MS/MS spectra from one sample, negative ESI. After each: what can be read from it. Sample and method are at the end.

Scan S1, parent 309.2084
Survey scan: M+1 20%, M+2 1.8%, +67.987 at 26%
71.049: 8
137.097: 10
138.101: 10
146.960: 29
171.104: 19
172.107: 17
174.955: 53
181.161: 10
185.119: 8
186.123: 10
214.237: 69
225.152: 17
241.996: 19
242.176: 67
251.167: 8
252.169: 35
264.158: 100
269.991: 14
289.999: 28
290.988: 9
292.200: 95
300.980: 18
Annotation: Composition C18H29O4-; not identified further. A better scan would help confirm this. Much of the strong signal is not assigned to this ion. RT 381 s. CE 40.

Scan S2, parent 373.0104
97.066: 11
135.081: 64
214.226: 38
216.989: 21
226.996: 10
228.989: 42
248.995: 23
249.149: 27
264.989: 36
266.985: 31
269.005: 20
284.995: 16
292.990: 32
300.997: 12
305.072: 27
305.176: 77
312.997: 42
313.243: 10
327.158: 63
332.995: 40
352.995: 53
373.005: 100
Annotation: No formula scored well. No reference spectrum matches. The spectrum may be mixed. RT 381 s. CE 40.

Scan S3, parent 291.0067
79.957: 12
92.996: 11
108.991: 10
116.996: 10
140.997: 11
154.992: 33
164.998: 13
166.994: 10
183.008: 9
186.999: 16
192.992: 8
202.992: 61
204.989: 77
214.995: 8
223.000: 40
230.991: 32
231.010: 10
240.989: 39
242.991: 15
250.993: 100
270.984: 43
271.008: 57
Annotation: No formula scored well. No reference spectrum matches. The spectrum may be mixed. RT 382 s. CE 40.

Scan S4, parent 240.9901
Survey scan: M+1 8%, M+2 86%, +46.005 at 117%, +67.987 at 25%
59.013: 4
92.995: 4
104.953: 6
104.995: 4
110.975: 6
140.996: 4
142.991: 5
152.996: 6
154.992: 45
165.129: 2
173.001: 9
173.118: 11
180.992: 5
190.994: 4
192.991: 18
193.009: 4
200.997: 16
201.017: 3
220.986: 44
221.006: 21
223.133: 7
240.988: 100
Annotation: No formula scored well. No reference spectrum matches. RT 382 s. CE 40.

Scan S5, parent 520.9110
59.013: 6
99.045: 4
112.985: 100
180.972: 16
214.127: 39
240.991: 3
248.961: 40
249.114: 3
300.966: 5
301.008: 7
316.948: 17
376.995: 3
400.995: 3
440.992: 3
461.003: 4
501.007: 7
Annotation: Likely inorganic or metal-containing ion. The spectrum may be mixed. RT 382 s. CE 40.

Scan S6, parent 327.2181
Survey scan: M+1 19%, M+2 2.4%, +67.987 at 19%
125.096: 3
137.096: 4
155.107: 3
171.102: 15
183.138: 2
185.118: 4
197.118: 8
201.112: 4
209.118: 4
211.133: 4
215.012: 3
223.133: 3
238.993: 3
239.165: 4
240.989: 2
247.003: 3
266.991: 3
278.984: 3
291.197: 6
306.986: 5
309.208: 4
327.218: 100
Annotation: No formula scored well. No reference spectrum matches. RT 383 s. CE 40.

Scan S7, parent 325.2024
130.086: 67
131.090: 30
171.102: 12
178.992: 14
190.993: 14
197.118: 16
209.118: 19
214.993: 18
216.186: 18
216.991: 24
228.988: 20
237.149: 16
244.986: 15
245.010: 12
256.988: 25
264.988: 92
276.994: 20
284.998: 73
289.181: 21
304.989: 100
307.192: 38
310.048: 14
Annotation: No formula scored well. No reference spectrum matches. The spectrum may be mixed. RT 383 s. CE 40.

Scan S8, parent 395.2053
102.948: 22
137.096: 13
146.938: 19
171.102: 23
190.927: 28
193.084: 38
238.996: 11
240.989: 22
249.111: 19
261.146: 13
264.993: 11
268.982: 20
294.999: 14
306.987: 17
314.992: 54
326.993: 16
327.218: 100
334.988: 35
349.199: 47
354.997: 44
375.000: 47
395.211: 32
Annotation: Composition C19H32NaO7-; not identified further. Another ion of the same compound would help confirm this. Much of the strong signal is not assigned to this ion. The spectrum may be mixed. RT 383 s. CE 40.

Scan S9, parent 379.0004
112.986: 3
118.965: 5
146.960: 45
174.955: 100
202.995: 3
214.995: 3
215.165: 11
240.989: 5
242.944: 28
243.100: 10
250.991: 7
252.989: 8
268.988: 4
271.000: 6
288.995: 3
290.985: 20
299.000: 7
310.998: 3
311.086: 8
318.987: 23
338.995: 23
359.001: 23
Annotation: Likely inorganic or metal-containing ion. A better scan would help confirm this. The spectrum may be mixed. RT 384 s. CE 40.

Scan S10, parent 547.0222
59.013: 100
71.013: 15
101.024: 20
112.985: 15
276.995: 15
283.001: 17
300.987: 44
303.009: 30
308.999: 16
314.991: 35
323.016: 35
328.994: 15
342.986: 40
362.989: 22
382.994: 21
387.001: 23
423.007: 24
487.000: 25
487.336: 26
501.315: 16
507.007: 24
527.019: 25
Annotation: No formula scored well. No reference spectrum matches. The spectrum may be mixed. RT 384 s. CE 40.

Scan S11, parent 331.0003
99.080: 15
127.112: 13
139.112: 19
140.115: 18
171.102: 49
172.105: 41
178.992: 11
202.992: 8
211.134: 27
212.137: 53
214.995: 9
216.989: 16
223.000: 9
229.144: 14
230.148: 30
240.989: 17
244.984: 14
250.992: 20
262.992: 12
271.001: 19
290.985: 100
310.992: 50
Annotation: Losses from the precursor: HF to 310.992. No formula scored well. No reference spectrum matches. The spectrum may be mixed. RT 385 s. CE 40.

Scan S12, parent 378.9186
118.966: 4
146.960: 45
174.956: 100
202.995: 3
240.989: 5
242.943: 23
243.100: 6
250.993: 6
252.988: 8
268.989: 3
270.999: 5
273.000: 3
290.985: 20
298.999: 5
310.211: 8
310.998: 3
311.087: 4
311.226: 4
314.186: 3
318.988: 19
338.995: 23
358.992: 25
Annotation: Likely inorganic or metal-containing ion. A better scan would help confirm this. The spectrum may be mixed. RT 385 s. CE 40.

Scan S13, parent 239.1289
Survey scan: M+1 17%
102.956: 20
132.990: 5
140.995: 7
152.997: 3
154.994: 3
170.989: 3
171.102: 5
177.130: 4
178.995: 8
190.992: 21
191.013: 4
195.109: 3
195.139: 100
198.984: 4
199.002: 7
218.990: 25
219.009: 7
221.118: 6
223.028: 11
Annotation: Likely formula C13H20O4 ([M-H]-, ion C13H19O4-). RT 385 s. CE 40.
Annotated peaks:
  195.139 C12H19O2- (CO2 lost)
  171.102 C9H15O3- (C4H4O lost)

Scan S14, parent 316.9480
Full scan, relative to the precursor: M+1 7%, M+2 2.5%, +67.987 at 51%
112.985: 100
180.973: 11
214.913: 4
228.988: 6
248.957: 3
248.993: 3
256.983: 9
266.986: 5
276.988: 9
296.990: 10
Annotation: Reads as salt cluster ion (C5HO6F6Na2-). RT 385 s. CE 40.

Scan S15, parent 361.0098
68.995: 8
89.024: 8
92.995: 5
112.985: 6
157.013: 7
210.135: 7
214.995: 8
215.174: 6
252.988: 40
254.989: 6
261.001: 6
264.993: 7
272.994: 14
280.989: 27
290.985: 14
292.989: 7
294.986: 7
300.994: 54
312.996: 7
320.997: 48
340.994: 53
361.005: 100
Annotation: Likely metal adduct ion. The spectrum may be mixed. RT 386 s. CE 40.

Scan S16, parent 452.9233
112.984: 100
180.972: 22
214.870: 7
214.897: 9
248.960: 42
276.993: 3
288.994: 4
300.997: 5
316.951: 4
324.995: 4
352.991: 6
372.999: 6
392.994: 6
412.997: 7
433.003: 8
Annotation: Reads as salt cluster ion (C7H7O14Na6-). The spectrum may be mixed. RT 387 s. CE 40.

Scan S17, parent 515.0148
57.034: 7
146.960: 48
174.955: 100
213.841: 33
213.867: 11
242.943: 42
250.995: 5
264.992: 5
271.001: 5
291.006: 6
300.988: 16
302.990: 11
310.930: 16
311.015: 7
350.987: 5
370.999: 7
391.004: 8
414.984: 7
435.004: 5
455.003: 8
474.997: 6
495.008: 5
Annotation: Likely inorganic or metal-containing ion. A better scan would help confirm this. The spectrum may be mixed. RT 387 s. CE 40.

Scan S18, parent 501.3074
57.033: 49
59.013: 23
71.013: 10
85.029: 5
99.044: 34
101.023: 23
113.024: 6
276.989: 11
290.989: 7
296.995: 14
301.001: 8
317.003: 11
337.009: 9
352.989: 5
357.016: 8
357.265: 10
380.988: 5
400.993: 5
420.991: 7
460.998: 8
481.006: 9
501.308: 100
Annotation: No formula scored well. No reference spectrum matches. The spectrum may be mixed. RT 387 s. CE 40.

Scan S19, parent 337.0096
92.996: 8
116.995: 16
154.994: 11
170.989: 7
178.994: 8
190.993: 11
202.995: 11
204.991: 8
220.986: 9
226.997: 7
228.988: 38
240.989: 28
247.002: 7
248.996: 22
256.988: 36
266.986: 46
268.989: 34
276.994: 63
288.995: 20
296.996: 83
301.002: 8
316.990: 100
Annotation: Likely metal adduct ion. The spectrum may be mixed. RT 387 s. CE 40.

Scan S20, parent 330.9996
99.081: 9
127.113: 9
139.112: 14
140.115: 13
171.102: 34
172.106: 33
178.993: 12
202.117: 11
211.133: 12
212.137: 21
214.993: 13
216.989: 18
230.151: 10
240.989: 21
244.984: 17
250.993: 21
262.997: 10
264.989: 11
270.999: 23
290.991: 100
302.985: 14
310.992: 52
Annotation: Losses from the precursor: HF to 310.992. No formula scored well. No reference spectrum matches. The spectrum may be mixed. RT 387 s. CE 40.

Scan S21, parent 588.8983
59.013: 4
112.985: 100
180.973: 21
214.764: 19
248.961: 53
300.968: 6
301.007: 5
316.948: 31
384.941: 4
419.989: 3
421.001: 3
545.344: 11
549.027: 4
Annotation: Likely inorganic or metal-containing ion. The spectrum may be mixed. RT 388 s. CE 40.

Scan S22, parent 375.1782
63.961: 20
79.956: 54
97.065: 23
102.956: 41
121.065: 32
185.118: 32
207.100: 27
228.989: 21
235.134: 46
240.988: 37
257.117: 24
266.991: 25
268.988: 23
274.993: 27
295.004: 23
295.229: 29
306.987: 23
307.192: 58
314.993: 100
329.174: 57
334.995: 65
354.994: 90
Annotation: Tentative composition C19H28NaO6-. Another ion of the same compound would help confirm this. The spectrum may be mixed. RT 389 s. CE 40.

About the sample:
Species: Triticum aestivum
Instrument: Thermo Q Exactive HF-X Orbitrap
Study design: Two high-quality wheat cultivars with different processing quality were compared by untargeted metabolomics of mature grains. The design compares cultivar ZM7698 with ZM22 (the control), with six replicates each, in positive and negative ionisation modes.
Sample: material: grain; extract: 80% methanol; strain: Zhoumai 22; method: negative polarity, C18; chromatography: Reversed phase; Thermo Hypersil GOLD C18 (100 x 2.1mm, 1.9um)
Project: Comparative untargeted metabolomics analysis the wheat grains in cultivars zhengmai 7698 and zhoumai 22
